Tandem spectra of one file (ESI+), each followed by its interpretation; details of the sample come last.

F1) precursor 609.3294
strong (>30%): 180.1021 [C10H14NO2+] 303.1705 [C17H23N2O3+]
medium (5-30%): 124.0761 [C7H10NO+] 182.0817 [C9H12NO3+] 200.9522 287.1388 484.2456 [C26H34N3O6+]
weak (<5%): 122.1636 133.0856 138.0913 164.0708 179.0947 257.1317 317.1498 [C17H21N2O4+] 336.9284 399.3720 411.2237 437.1525 445.9620 607.6557
C33H45N4O7+; most likely C33H44N4O7 as [M+H]+. No structure assigned. Class: Tetrapyrroles and derivatives. Eluted at 381 s.
Candidates for C33H44N4O7 [M+H]+, with the chance of each: CCC1=C(C)C(Cc2[nH]c(Cc3[nH]c(CC4NC(=O)C(C)=C4CCO)c(C)c3CCC(=O)O)c(CCC(=O)O)c2C)NC1=O: 30%; CC=C1C(=O)NC(Cc2[nH]c(Cc3[nH]c(=CC4NC(=O)C(C)C4CC)c(=CO)c3CCC(=O)O)c(CCC(=O)O)c2C)C1C: 4%; CCC1C(=O)NC(Cc2[nH]c(Cc3[nH]c(C=C4NC(=O)C(C)C4CC)c(C)c3CCC(=O)O)c(CCC(=O)O)c2C)C1=CO: 4%; not listed: 62%

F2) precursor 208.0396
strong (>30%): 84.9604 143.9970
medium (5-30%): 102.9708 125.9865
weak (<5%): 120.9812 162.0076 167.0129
Reads as calcium adduct ion (CaC7H10N3O2+). Eluted at 396 s.

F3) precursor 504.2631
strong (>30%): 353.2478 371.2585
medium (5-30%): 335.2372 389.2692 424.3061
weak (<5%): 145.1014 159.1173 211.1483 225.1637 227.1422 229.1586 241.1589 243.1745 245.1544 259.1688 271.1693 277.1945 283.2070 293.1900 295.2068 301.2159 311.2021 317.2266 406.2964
Best ion formula, uncertain: C24H42NO8S+. Eluted at 379 s.

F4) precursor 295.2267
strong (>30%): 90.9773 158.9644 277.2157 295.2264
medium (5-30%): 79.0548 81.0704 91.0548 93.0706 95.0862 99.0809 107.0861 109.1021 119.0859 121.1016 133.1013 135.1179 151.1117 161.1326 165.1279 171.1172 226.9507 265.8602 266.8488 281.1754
C18H31O3+; most likely C18H30O3 as [M+H]+. No structure assigned. Eluted at 423 s.

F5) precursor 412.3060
strong (>30%): 341.2478 [C23H33O2+]
medium (5-30%): 281.2265 [C21H29+] 323.2372 [C23H31O+] 359.2581 [C23H35O3+]
weak (<5%): 93.0701 95.0860 119.0861 131.0860 133.1014 135.1171 147.1171 157.1017 159.1174 161.1326 171.1170 173.1327 185.1321 199.1481 213.1275 213.1639 227.1441 231.1385 233.1542 245.1527 247.1692 279.2115 305.2267 377.2666
Tentatively Norcholic acid, CC(CC(=O)O)C1CCC2C3C(O)CC4CC(O)CCC4(C)C3CC(O)C12C (C23H38O5, [M+NH4]+). Class: Steroids and steroid derivatives. Eluted at 412 s.
Candidates for C23H38O5 [M+NH4]+, with the chance of each: Norcholic acid, CC(CC(=O)O)C1CCC2C3C(O)CC4CC(O)CCC4(C)C3CC(O)C12C: 53%; CC(CCC(=O)O)C1CCC2C1C(O)CC1C2C(O)CC2CC(O)CCC21C: 8%; CC(CCC(=O)O)C1CCC2C3C(O)CC4CC(O)CCC4C3CC(O)C12C: 5%; Noravicholic acid, CC(CC(=O)O)C1C(O)CC2C3C(O)CC4CC(O)CCC4(C)C3CCC21C: 4%; CC(CCC(=O)O)C1C(O)CC2C1CCC1C2C(O)CC2CC(O)CCC21C: 4%; not listed: 26%

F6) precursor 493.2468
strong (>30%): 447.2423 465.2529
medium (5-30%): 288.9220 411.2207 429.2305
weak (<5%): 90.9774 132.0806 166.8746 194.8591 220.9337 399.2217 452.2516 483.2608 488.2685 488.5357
Losses from the precursor: CO to 465.2529, CH2O2 to 447.2423. Formula candidates: C26H38ClN2O5+ (60% of fragment height). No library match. Eluted at 412 s.

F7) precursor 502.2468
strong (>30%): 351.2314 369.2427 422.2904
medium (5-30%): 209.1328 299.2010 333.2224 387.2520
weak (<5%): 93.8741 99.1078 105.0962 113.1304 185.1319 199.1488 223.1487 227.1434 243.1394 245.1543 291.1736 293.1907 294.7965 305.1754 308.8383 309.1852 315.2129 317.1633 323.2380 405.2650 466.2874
Composition C24H40NO8S+; not identified further. Eluted at 371 s.

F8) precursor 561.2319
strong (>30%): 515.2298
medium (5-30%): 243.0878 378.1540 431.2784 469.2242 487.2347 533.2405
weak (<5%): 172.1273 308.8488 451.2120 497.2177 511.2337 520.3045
Formula candidates: C29H37O11+ (82% of fragment height). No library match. Eluted at 413 s.

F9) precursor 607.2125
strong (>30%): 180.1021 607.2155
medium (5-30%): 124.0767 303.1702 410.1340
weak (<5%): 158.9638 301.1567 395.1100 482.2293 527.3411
Best ion formula, uncertain: C31H36NaO11+. This scan alone may not settle the call. Eluted at 365 s.

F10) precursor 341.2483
strong (>30%): 341.2473 [precursor]
medium (5-30%): 95.0862 [C7H11+] 105.0704 [C8H9+] 107.0861 [C8H11+] 119.0856 [C9H11+] 133.1012 [C10H13+] 145.1014 [C11H13+] 147.1169 [C11H15+] 157.1015 [C12H13+] 159.1170 [C12H15+] 161.1329 [C12H17+] 171.1169 [C13H15+] 173.1324 [C13H17+] 185.1327 [C14H17+] 197.1326 [C15H17+] 199.1485 [C15H19+] 213.1275 [C15H17O+] 213.1636 [C16H21+] 279.2117 [C21H27+] 281.2259 305.2258 323.2365
weak (<5%): 93.0703 [C7H9+] 135.1170 [C10H15+] 187.1494 [C14H19+] 231.1384 [C15H19O2+] 254.2024 259.1720
C23H33O2+; most likely C23H36O4 as [M+H-2H2O]+. No structure assigned. Class: Steroids and steroid derivatives. Eluted at 413 s.
Candidates for C23H36O4 [M+H-2H2O]+, with the chance of each: CC(CC(=O)O)C1CCC2C3C=CC4CC(O)CCC4(C)C3CC(O)C12C: 8%; CC(CC(=O)O)C1C=CC2C3C(O)CC4CC(O)CCC4(C)C3CCC12C (in silico): 3%; not listed: 89%

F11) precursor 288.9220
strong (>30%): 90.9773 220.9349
Likely inorganic or metal-containing ion. This scan alone may not settle the call. Eluted at 398 s.

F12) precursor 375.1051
strong (>30%): 140.0582 [C6H8N2O2+•] 253.1005 [C12H17N2O2S+] 301.1042 [C13H21N2O2S2+] 327.1010 [C14H19N2O5S+] 347.1097 [C14H23N2O4S2+]
medium (5-30%): 133.0320 [C5H9O2S+] 214.0782 225.0693 [C10H13N2O2S+]
weak (<5%): 81.0911 95.0610 120.0688 121.0768 122.0604 159.0921 162.8189 166.0744 205.0978 [C11H13N2O2+] 207.0964 215.0845 232.0971 253.1248 273.8626 274.1626 308.8429 375.1060 [precursor]
C15H23N2O5S2+; most likely C15H22N2O5S2 as [M+H]+. No structure assigned. Eluted at 355 s.

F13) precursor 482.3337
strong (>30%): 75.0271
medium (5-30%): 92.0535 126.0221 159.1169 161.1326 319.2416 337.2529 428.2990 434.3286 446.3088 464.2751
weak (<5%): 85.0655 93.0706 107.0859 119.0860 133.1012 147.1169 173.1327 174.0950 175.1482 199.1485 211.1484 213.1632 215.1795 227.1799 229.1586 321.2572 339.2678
Small ions: 161.1326 C12H17+, 159.1169 C12H15+. No formula scored well. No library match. Eluted at 420 s.

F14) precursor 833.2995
strong (>30%): 175.0368 [C8H8NaO3+] 833.2996 [precursor]
medium (5-30%): 439.1395 453.1542
weak (<5%): 230.1138 287.8651 308.8399 308.8695
C42H50NaO16+; most likely C42H50O16 as [M+Na]+. No structure assigned. Eluted at 384 s.
Candidates for C42H50O16 [M+Na]+, with the chance of each: COc1cc(C(O)C(CO)Oc2c(OC)cc(C3OCC4C(c5cc(OC)c(OC(CO)C(O)c6ccc(O)c(OC)c6)c(OC)c5)OCC34)cc2OC)ccc1O: 22%; COc1cc(C(O)C(CO)Oc2ccc(C(O)C(CO)Oc3c(OC)cc(C4OCC5C(c6cc(OC)c(O)c(OC)c6)OCC45)cc3OC)cc2OC)ccc1O: 6%; COc1cc(C(O)C(CO)Oc2c(OC)cc(C(O)C(CO)Oc3c(OC)cc(C4Oc5c(OC)cc(C=CCO)cc5C4CO)cc3OC)cc2OC)ccc1O: 5%; COc1cc(C(O)C(CO)Oc2c(OC)cc(C3OCC4C(c5cc(OC)c(OC(CO)C(O)c6cccc(O)c6OC)c(OC)c5)OCC34)cc2OC)ccc1O: 4%; not listed: 63%

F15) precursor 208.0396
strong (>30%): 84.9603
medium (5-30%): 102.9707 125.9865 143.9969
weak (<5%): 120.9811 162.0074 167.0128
Reads as calcium adduct ion (CaC7H10N3O2+). Eluted at 437 s.

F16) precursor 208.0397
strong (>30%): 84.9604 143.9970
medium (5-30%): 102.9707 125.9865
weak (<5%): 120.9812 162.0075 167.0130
Reads as calcium adduct ion (CaC7H10N3O2+). Eluted at 356 s.

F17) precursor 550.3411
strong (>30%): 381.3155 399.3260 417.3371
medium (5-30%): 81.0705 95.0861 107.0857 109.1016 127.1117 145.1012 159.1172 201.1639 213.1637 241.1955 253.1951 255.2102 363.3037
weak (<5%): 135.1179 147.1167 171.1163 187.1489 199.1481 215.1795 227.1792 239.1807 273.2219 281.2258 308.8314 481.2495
C27H52NO8S+; most likely C27H48O8S as [M+NH4]+. No structure assigned. Eluted at 398 s.

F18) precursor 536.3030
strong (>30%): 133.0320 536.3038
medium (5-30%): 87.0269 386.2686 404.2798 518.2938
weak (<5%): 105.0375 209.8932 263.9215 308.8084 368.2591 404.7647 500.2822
Losses from the precursor: H2O to 518.2938. Formula candidates: C29H46NO6S+ (81% of fragment height); C27H47NNaO6S+ (86% of fragment height). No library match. Eluted at 431 s.

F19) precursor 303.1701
strong (>30%): 243.1494 [C15H19N2O+] 303.1703 [precursor]
medium (5-30%): 90.9773 148.0756 [C9H10NO+] 166.0866 [C9H12NO2+] 180.1021 [C10H14NO2+]
weak (<5%): 120.0813 124.0760 [C7H10NO+] 134.0960 138.0912 174.0919 202.1231 215.1185 215.1537 220.9346 226.1231 228.1251 229.1343 230.1412 231.1489 244.1542 257.1652 260.1285 267.1491 268.1321 274.1324 285.1591 288.1449
[M+H]+ of C17H22N2O3; a weak lead is CCC1=C(C)C(=O)NC1=Cc1[nH]c(C)c(CCC(=O)O)c1C or something close to it. Class: Tetrapyrroles and derivatives. Eluted at 411 s.
Candidates for C17H22N2O3 [M+H]+, with the chance of each: CCC1=C(C)C(=O)NC1=Cc1[nH]c(C)c(CCC(=O)O)c1C: 29%; CCC1=C(CC)C(=Cc2[nH]cc(CCC(=O)O)c2C)NC1=O: 5%; CCC1=C(C)C(=O)NC1=Cc1cc(C)c(CCCC(=O)O)[nH]1: 4%; not listed: 62%

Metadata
Instrument: Q Exactive
Study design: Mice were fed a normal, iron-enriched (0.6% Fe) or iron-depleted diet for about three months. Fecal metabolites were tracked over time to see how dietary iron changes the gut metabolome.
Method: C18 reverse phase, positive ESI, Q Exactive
Run type: blank
Study: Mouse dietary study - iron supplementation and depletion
